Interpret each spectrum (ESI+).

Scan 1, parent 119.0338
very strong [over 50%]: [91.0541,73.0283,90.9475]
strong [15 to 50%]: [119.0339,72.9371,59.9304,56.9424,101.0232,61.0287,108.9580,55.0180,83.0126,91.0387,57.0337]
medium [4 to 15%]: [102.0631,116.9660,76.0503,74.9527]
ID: Likely formula C4H6O4 ([M+H]+, ion C4H7O4+). Eluted at 134 s.

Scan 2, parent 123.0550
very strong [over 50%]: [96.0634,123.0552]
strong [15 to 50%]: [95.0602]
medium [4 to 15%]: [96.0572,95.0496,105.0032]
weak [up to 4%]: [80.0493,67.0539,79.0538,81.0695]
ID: Ion formula C6H7N2O+; adduct and structure open. Eluted at 131 s.

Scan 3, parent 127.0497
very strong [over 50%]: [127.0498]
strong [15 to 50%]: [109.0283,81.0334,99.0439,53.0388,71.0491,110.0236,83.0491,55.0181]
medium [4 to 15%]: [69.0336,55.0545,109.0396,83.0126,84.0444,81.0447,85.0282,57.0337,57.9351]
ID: Likely formula C5H6N2O2 ([M+H]+, ion C5H7N2O2+). Eluted at 131 s.

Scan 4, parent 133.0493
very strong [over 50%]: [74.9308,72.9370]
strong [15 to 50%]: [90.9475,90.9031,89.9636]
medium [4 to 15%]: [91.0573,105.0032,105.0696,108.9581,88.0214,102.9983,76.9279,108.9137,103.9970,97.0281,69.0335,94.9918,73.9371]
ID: Likely formula C5H8O4 ([M+H]+, ion C5H9O4+). Much of the strong signal is not assigned to this ion. Eluted at 133 s.

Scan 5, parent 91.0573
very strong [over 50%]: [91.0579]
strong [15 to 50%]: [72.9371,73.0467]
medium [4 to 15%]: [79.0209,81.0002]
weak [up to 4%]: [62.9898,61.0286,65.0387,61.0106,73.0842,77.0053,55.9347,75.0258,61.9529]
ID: Mass differences fit H2O to 73.0467. Formula: undetermined. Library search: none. Eluted at 134 s.

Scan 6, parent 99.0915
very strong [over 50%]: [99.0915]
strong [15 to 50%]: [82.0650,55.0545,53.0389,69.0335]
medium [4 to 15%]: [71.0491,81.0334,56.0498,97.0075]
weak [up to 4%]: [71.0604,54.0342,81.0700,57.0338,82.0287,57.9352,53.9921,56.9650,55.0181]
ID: Likely formula C5H10N2 ([M+H]+, ion C5H11N2+). Confidence 0.81. Eluted at 132 s.
Annotated peaks: 53.0389 C4H5+ (CH6N2 lost) | 54.0342 C3H4N+ (C2H7N lost) | 55.0545 C4H7+ (CH4N2 lost) | 56.0498 C3H6N+ (C2H5N lost) | 71.0604 C3H7N2+ (C2H4 lost) | 82.0650 C5H8N+ (NH3 lost) | 99.0915 C5H11N2+ (precursor)

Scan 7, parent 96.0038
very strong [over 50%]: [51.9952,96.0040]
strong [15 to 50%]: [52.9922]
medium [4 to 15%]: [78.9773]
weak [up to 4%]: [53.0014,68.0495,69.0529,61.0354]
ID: [M+H]+ of CH3ClN2O; best candidate, uncertain: chlorourea, NC(=O)NCl. The selected precursor is its M+1 isotope peak. Confidence 0.51. Eluted at 133 s.

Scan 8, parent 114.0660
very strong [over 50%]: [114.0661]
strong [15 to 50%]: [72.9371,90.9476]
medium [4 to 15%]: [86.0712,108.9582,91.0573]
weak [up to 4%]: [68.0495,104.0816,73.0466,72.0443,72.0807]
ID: Ion formula C4H8N3O+; adduct and structure open. A better scan would help confirm this. Eluted at 132 s.

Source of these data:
Organism: Homo sapiens
Material: plasma
Method: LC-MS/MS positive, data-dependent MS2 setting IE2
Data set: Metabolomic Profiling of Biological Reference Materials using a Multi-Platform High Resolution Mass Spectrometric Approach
